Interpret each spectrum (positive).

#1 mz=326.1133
116.0706|107 "C5H10NO2+"; 176.0165|26; 183.1129|27; 204.0114|190; 205.0150|104; 206.0068|34
222.0219|83; 223.0255|56; 268.0273|50; 269.0308|39; 279.0435|34; 280.0477|37
280.1079|136 "C16H14N3O2+ (CH2O2 lost)"; 282.1236|97 "C16H16N3O2+ (CO2 lost)"; 292.1179|31; 308.1029|475 "C17H14N3O3+ (H2O lost)"; 309.1063|62; 326.1136|999 "precursor"
Annotation: Likely formula C17H15N3O4 ([M+H]+, ion C17H16N3O4+). Estimated probability 0.84. Retention time: 2.8 min.

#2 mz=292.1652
126.0550|60 "C6H8NO2+"; 130.0499|25; 130.0651|196 "C9H8N+"; 131.0704|25; 159.0917|183 "C10H11N2+"; 170.0600|21
187.0866|124 "C11H11N2O+"; 188.0705|417 "C11H10NO2+"; 189.0739|29; 201.1022|999 "C12H13N2O+ (C3H9NO2 lost)"; 202.1057|91; 205.0972|458 "C11H13N2O2+ (C4H9NO lost)"
206.1007|30; 211.0867|31; 229.0972|375 "C13H13N2O2+ (C2H9NO lost)"; 230.1006|30; 247.1077|407 "C13H15N2O3+ (C2H7N lost)"; 248.1117|25
Annotation: Likely formula C15H18N2O3 ([M+NH4]+, ion C15H22N3O3+). Likely class: Carboxylic acids and derivatives. Estimated probability 0.87. Retention time: 2.9 min.
Chance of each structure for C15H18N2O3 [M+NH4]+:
- 3-(1H-indol-3-yl)-2-(2-methylpropanamido)propanoic acid, CC(C)C(=O)NC(Cc1c[nH]c2ccccc12)C(=O)O (13%)
- ethyl (2S)-2-acetamido-3-(1H-indol-3-yl)propanoate, CCOC(=O)C(Cc1c[nH]c2ccccc12)NC(C)=O (7%)
- C4:0 N-Acyl Tryptophan, CCCC(=O)NC(Cc1c[nH]c2ccccc12)C(=O)O (in silico) (6%)
- none of these (74%)

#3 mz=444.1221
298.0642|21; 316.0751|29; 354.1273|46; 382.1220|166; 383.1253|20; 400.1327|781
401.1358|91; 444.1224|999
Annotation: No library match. Formula candidates: C21H22N3O6S+ (score 0.64, explains 88%). Top candidate: [M+H]+ of C21H21N3O6S. Assuming C21H22N3O6S+: main product ions: 400.1327 C20H22N3O4S+, 382.1220 C20H20N3O3S+, 354.1273 C19H20N3O2S+. Neutral losses: CO2 to 400.1327. Retention time: 3.0 min.

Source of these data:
Species: Streptomyces sp.
Acquired on: Q Exactive
Sample: method: C18 reversed phase, positive mode DDA, Q Exactive; material: culture extract; extract: methanol; time: 14 days; medium: ISP-2 agar
Project: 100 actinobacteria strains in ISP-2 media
